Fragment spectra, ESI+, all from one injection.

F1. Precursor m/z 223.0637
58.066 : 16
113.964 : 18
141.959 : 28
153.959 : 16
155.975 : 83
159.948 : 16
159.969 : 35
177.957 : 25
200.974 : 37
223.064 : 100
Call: Likely inorganic or metal-containing ion. Estimated probability 0.80. Eluted at 7.6 min.

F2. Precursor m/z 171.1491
55.055 : 3 = C4H7+
69.070 : 4 = C5H9+
72.045 : 63 = C3H6NO+
72.938 : 13
83.086 : 19 = C6H11+
88.953 : 14
89.071 : 78 = C3H9N2O+
89.940 : 4
92.050 : 2
106.963 : 3
116.972 : 10
125.961 : 3
130.967 : 10
143.086 : 4
147.970 : 5
148.978 : 19
171.149 : 100 = C9H19N2O+ (precursor)
Call: [M+H]+ of C9H18N2O; best candidate, uncertain: 3-Cyclohexyl-1,1-dimethylurea, CN(C)C(=O)NC1CCCCC1. Estimated probability 0.58. Eluted at 7.2 min.
Ranked candidates for C9H18N2O [M+H]+: 3-Cyclohexyl-1,1-dimethylurea, CN(C)C(=O)NC1CCCCC1: 58%; none of these: 42%

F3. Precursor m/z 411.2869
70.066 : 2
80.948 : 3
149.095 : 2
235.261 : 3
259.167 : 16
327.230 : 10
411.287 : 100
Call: By mass alone: 70.066 C4H8N+. Eluted at 7.4 min.

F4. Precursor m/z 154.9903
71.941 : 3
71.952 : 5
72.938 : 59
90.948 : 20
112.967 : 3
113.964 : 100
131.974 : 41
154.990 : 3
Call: Likely inorganic or metal-containing ion. Estimated probability 0.80. Eluted at 7.3 min.

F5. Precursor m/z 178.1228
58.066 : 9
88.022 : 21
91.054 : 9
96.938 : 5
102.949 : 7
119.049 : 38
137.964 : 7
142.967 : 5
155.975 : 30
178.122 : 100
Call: The ion is C11H16NO+. Eluted at 7.4 min.

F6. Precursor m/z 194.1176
58.066 : 22 = C3H8N+
71.952 : 9
107.049 : 3 = C7H7O+
111.969 : 6
112.967 : 7
112.979 : 3
130.989 : 4
135.044 : 61 = C8H7O2+
136.048 : 3
148.977 : 4
194.118 : 100 = C11H16NO2+ (precursor)
Call: Ion C11H16NO2+, likely [M]+ of C11H16NO2; structure open. Estimated probability 0.81. Eluted at 7.3 min.
Ranked candidates for C11H16NO2 [M]+: (4-carboxyphenyl)methyl-trimethylazanium, C[N+](C)(C)Cc1ccc(C(=O)O)cc1: 48%; (3-carboxyphenyl)methyl-trimethylazanium, C[N+](C)(C)Cc1cccc(C(=O)O)c1: 3%; none of these: 49%

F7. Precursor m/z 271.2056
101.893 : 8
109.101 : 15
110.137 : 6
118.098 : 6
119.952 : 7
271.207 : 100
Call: Ion formula probably C19H27O+. Eluted at 7.2 min.

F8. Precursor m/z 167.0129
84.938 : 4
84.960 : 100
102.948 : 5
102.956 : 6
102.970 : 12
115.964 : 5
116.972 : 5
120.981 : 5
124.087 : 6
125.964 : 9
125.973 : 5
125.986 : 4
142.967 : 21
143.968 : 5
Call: Likely inorganic or metal-containing ion. Estimated probability 0.80. Eluted at 7.5 min.

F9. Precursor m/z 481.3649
61.977 : 2
85.907 : 3
95.961 : 3
177.027 : 3
191.105 : 16 = C10H16NaO2+
275.895 : 3
279.973 : 3
313.252 : 4
329.247 : 17
481.367 : 100 = C30H50NaO3+ (precursor)
Call: Ion formula probably C30H50NaO3+. Estimated probability 0.71. Eluted at 7.6 min.

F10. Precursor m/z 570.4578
57.070 : 10 = C4H9+
71.086 : 24 = C5H11+
85.102 : 7 = C6H13+
89.060 : 100 = C4H9O2+
117.091 : 6 = C6H13O2+
133.086 : 49 = C6H13O3+
177.112 : 5 = C8H17O4+
251.768 : 6
552.831 : 6
Call: Tentatively CCCCCCCCCCCCCOCCOCCOCCOCCOCCOCCOCCOCCO or a related isomer (C29H60O9, [M+NH4]+). Class: Organooxygen compounds. Estimated probability 0.54. Eluted at 7.4 min.
Ranked candidates for C29H60O9 [M+NH4]+: CCCCCCCCCCCCCOCCOCCOCCOCCOCCOCCOCCOCCO: 54%; CC(C)CCCCCCCCCCOCCOCCOCCOCCOCCOCCOCCOCCO: 5%; CCCCCCCCCCCC(C)OCCOCCOCCOCCOCCOCCOCCOCCO: 4%; none of these: 37%

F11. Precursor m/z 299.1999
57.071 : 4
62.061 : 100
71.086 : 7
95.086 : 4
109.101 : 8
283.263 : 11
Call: Ion formula probably C20H27O2+. A better scan would help confirm this. Much of the strong signal is not assigned to this ion. Eluted at 7.2 min.

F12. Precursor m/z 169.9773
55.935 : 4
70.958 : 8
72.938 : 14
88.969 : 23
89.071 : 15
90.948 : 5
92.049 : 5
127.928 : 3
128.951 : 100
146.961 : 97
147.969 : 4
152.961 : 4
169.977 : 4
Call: Likely inorganic or metal-containing ion. Estimated probability 0.80. Eluted at 7.4 min.

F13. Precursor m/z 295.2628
55.055 : 24 = C4H7+
57.070 : 34 = C4H9+
67.055 : 35 = C5H7+
69.070 : 69 = C5H9+
71.086 : 19 = C5H11+
79.055 : 13 = C6H7+
81.070 : 63 = C6H9+
83.086 : 72 = C6H11+
90.977 : 58
93.070 : 27 = C7H9+
95.086 : 78 = C7H11+
97.065 : 13 = C6H9O+
97.101 : 63 = C7H13+
105.070 : 18 = C8H9+
107.086 : 26 = C8H11+
109.101 : 58 = C8H13+
111.117 : 32 = C8H15+
119.086 : 26 = C9H11+
121.101 : 40 = C9H13+
123.117 : 32 = C9H15+
133.101 : 37 = C10H13+
135.117 : 34 = C10H15+
137.096 : 15 = C9H13O+
139.112 : 13 = C9H15O+
147.117 : 30 = C11H15+
149.133 : 43 = C11H17+
158.964 : 19
161.133 : 28 = C12H17+
163.149 : 27 = C12H19+
167.144 : 14 = C11H19O+
175.148 : 23
189.164 : 18
221.227 : 20 = C16H29+
245.227 : 100 = C18H29+
263.237 : 89 = C18H31O+
295.265 : 13 = C19H35O2+ (precursor)
Call: Ion C19H35O2+, likely [M+H]+ of C19H34O2; structure open. Class: Fatty Acyls. Estimated probability 0.82. Eluted at 7.5 min.

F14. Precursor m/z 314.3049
69.071 : 12 = C5H9+
104.107 : 100 = C5H14NO+
163.803 : 8
187.112 : 37
232.820 : 7
314.305 : 16 = C19H40NO2+ (precursor)
Call: Ion formula probably C19H40NO2+. Estimated probability 0.75. Eluted at 7.2 min.
Ranked candidates for C19H39NO2 [M+H]+: N-[(2R)-1-hydroxy-3-methylbutan-2-yl]tetradecanamide, CCCCCCCCCCCCCC(=O)NC(CO)C(C)C: 23%; none of these: 77%

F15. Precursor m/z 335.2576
90.977 : 18
121.103 : 9
123.081 : 14 = C8H11O+
123.858 : 9
179.143 : 53 = C12H19O+
192.208 : 7
287.682 : 7
335.257 : 100 = C21H35O3+ (precursor)
Call: The ion is C21H35O3+. A better scan would help confirm this. Estimated probability 0.97. Eluted at 7.4 min.

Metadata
Organism: Rattus norvegicus
Mass spectrometer: Q Exactive
Preparation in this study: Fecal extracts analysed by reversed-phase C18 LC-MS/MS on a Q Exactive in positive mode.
Material: feces
Setting: normal light-dark cycle
Treatment: prebiotic diet
Title: ONR Primary - Rat - fecal
